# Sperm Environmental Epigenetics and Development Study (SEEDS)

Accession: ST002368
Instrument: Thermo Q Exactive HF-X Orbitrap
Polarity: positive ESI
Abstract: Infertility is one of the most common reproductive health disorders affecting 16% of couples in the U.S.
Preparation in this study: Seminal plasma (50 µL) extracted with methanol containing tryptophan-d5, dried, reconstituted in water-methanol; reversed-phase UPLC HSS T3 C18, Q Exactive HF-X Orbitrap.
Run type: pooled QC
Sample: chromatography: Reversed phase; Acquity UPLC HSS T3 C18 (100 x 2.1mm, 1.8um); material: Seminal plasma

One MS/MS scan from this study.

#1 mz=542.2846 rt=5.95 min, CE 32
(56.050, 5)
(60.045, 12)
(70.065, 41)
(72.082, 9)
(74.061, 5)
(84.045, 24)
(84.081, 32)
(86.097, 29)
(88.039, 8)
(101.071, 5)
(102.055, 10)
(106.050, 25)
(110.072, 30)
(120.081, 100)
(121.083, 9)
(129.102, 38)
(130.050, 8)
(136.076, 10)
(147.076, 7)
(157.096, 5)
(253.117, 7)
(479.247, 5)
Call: Low-mass fragments fit 147.076 C5H11N2O3+, 136.076 C8H10NO+, 130.050 C5H8NO3+, 129.102 C6H13N2O+, 120.081 C8H10N+, 106.050 C3H8NO3+, 102.055 C4H8NO2+, 101.071 C4H9N2O+, 88.039 C3H6NO2+, 86.097 C5H12N+, 84.081 C5H10N+, 84.045 C4H6NO+, 74.061 C3H8NO+, 70.065 C4H8N+, 60.045 C2H6NO+, 56.050 C3H6N+. Commonly read as 120.081 (phenylalanine immonium), 86.097 (leucine or isoleucine immonium), 84.081 (lysine or pipecolate immonium), though other structures fit. The spectrum may be mixed.
